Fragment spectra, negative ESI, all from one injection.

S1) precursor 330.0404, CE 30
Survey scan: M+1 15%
strong (>30%): 57.9757 [CNS-] 202.0788 203.0861 225.0518 [C9H9N2O5- loss of C2H3NO2S]
medium (5-30%): 74.0247 [C2H4NO2-] 125.0358 [C5H5N2O2-] 128.0353 [C5H6NO3-] 143.0462 [C5H7N2O3- loss of C6H5NO4S] 155.0829 165.0669 [C8H9N2O2- loss of C3H3NO5S] 179.0465 [C8H7N2O3- loss of C3H5NO4S] 181.0618 [C8H9N2O3- loss of C3H3NO4S] 209.0569 [C9H9N2O4- loss of C2H3NO3S] 210.0889 [C9H12N3O3- loss of C2O4S] 253.0469 [C10H9N2O6- loss of CH3NOS] 271.0578 [C10H11N2O7- loss of CHNS]
weak (<5%): 86.0250 96.0461 99.0567 100.0041 112.0766 122.0610 137.0723 139.0515 140.0716 146.0462 151.0518 152.0353 171.0064 178.0146 191.0460 [C9H7N2O3- loss of C2H5NO4S] 199.0729 201.0709 227.0685 254.0783 272.0885
Assignment: Ion C11H12N3O7S-, likely [M-H]- of C11H13N3O7S; structure open. A better scan would help confirm this. (p = 0.86). Observed at 5.2 min.

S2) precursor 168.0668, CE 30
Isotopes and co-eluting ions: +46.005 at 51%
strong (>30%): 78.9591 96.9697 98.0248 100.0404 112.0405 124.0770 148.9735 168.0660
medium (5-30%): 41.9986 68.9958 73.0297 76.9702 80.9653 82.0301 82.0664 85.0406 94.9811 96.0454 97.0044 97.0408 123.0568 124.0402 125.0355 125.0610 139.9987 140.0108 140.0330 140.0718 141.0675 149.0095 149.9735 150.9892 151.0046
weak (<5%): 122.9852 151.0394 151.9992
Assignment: Tentative composition C8H10NO3-. Observed at 5.2 min.

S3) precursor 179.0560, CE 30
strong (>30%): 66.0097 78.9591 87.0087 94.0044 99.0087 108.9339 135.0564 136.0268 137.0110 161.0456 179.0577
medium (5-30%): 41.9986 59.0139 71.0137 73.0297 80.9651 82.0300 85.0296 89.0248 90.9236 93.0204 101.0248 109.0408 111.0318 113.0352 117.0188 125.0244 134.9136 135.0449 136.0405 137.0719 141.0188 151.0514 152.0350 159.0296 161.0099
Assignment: Losses from the precursor: H2O to 161.0456. Low-mass fragments fit 161.0456 C6H9O5-, 113.0352 C4H5N2O2-, 109.0408 C5H5N2O-, 101.0248 C4H5O3-, 89.0248 C3H5O3-, 87.0087 C3H3O3-, 85.0296 C4H5O2-, 82.0300 C4H4NO-, 73.0297 C3H5O2-, 71.0137 C3H3O2-, 59.0139 C2H3O2-. Commonly read as 161.0456 (hexose fragment), 89.0248 (lactate), though other structures fit. The spectrum may be mixed. Observed at 5.2 min.

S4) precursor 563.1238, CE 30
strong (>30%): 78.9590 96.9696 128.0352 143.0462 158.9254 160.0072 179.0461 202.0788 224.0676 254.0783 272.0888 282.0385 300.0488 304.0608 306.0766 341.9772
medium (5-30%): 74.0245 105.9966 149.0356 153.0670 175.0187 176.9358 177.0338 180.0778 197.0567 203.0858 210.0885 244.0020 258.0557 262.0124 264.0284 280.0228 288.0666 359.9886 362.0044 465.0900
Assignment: Low-mass fragments fit 153.0670 C7H9N2O2-, 143.0462 C5H7N2O3-, 128.0352 C5H6NO3-, 74.0245 C2H4NO2-. The spectrum may be mixed. Observed at 5.2 min.

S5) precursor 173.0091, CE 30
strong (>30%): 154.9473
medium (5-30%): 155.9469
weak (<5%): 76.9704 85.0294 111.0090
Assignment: Ion formula C6H5O6-; adduct and structure open. A better scan would help confirm this. Some main peaks are unassigned, so the spectrum may be mixed. The spectrum may be mixed. Observed at 5.2 min.

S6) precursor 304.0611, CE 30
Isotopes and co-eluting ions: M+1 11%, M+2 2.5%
strong (>30%): 74.0248 [C2H4NO2-] 80.9652 [HO3S-] 128.0354 [C5H6NO3- loss of C5H8N2O3S] 143.0464 [C5H7N2O3- loss of C5H7NO3S] 160.0075 [C5H6NO3S- loss of C5H8N2O3] 165.0671 [C8H9N2O2- loss of C2H5NO4S] 202.0788 224.0677 [C9H10N3O4- loss of CH4O2S] 225.0515 [C9H9N2O5- loss of CH5NOS] 253.0466 [C10H9N2O6- loss of H5NS]
medium (5-30%): 86.0249 [C3H4NO2-] 96.0456 [C5H6NO-] 97.0408 [C4H5N2O-] 99.0564 [C4H7N2O-] 100.0040 [C3H2NO3-] 112.0406 [C5H6NO2- loss of C5H8N2O4S] 113.0357 [C4H5N2O2- loss of C6H9NO4S] 125.0360 [C5H5N2O2- loss of C5H9NO4S] 127.0515 [C5H7N2O2- loss of C5H7NO4S] 137.0722 [C7H9N2O- loss of C3H5NO5S] 140.0718 [C7H10NO2- loss of C3H4N2O4S] 153.0671 [C7H9N2O2- loss of C3H5NO4S] 155.0826 [C7H11N2O2- loss of C3H3NO4S] 166.0704 177.0344 [C5H9N2O3S- loss of C5H5NO3] 179.0462 [C8H7N2O3- loss of C2H7NO3S] 180.0780 [C8H10N3O2- loss of C2H4O4S] 181.0625 [C8H9N2O3- loss of C2H5NO3S] 203.0864 209.0568 [C9H9N2O4- loss of CH5NO2S] 210.0890 [C9H12N3O3- loss of CH2O3S] 226.0554 234.8725 254.0500 254.0793 272.0897 [C10H14N3O6- loss of S]
Assignment: Ion C10H14N3O6S-, likely [M-H]- of C10H15N3O6S; structure open. Class: Carboxylic acids and derivatives. (p = 0.73). Observed at 5.2 min.

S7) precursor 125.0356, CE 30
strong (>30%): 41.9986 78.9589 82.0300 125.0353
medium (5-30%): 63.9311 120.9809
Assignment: Ion formula C5H5N2O2-; adduct and structure open. The spectrum may be mixed. Observed at 5.2 min.

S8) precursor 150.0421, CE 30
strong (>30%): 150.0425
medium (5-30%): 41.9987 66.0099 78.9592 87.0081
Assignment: Ion C5H4N5O-, likely [M-H]- of C5H5N5O; structure open. Observed at 5.2 min.

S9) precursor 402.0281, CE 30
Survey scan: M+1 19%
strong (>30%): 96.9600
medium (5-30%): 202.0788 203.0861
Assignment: Unassigned. Observed at 5.2 min.

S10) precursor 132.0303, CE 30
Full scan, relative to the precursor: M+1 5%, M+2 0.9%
strong (>30%): 71.0138 [C3H3O2- loss of CH3NO2] 115.0036 [C4H3O4- loss of NH3]
medium (5-30%): 72.9930 [C2HO3- loss of C2H5NO] 89.0243 [C3H5O3- loss of HNCO] 89.0435 116.0070
weak (<5%): 43.0189 72.0171 88.0403 [C3H6NO2- loss of CO2] 107.0362 117.0081
Assignment: Ion formula C4H6NO4-; adduct and structure open. Class: Carboxylic acids and derivatives. A better scan would help confirm this. (p = 0.98). Observed at 5.2 min.

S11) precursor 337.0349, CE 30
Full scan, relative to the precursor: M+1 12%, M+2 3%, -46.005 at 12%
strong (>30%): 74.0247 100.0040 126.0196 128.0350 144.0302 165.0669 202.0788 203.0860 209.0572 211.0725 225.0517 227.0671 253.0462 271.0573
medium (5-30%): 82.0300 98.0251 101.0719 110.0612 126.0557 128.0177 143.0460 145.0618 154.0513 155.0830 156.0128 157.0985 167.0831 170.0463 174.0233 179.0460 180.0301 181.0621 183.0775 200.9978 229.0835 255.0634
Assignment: Low-mass fragments fit 170.0463 C7H8NO4-, 155.0830 C7H11N2O2-, 154.0513 C7H8NO3-, 145.0618 C5H9N2O3-, 144.0302 C5H6NO4-, 143.0460 C5H7N2O3-, 128.0350 C5H6NO3-, 126.0557 C6H8NO2-, 126.0196 C5H4NO3-, 110.0612 C6H8NO-, 101.0719 C4H9N2O-, 100.0040 C3H2NO3-, 98.0251 C4H4NO2-, 82.0300 C4H4NO-, 74.0247 C2H4NO2-. Commonly read as 74.0247 (glycinate), though other structures fit. Observed at 5.2 min.

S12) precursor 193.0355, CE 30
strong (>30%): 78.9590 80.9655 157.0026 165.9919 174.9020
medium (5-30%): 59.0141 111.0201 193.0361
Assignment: Likely inorganic or metal-containing ion. (p = 0.80). Observed at 5.2 min.

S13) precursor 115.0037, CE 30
strong (>30%): 71.0139 [C3H3O2- loss of CO2]
medium (5-30%): 41.9985 68.0506 71.0503 86.0248 97.0294 115.0040 [C4H3O4- precursor]
Assignment: Ion formula C4H3O4-; adduct and structure open. A better scan would help confirm this. (p = 0.98). Observed at 5.2 min.

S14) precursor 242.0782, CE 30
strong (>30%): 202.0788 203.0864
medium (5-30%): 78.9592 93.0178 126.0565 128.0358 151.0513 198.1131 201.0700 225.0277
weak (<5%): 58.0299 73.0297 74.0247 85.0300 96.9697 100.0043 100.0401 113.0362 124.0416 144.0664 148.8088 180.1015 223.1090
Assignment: Low-mass fragments fit 128.0358 C5H6NO3-, 126.0565 C6H8NO2-. The spectrum may be mixed. Observed at 5.2 min.

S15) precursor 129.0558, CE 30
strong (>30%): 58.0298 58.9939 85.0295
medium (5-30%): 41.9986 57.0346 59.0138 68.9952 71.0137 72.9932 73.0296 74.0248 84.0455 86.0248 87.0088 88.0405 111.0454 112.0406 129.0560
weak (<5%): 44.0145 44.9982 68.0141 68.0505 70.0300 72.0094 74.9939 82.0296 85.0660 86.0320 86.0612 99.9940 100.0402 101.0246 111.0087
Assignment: Ion formula C6H9O3-; adduct and structure open. Observed at 5.2 min.

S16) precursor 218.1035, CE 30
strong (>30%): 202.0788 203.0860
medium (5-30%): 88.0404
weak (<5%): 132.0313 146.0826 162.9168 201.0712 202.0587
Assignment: Ion formula C9H16NO5-; adduct and structure open. Some main peaks are unassigned, so the spectrum may be mixed. Observed at 5.2 min.

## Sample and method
Mass spectrometer: Thermo Orbitrap Exploris 120
Preparation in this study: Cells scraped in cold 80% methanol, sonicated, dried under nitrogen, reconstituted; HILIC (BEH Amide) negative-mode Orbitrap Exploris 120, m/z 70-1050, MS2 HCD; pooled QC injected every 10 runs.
Run type: pooled QC
This injection: chromatography: HILIC; ACQUITY UPLC BEH Amide (150 x 2.1 mm, 1.7 μm); material: Tumor cells
Data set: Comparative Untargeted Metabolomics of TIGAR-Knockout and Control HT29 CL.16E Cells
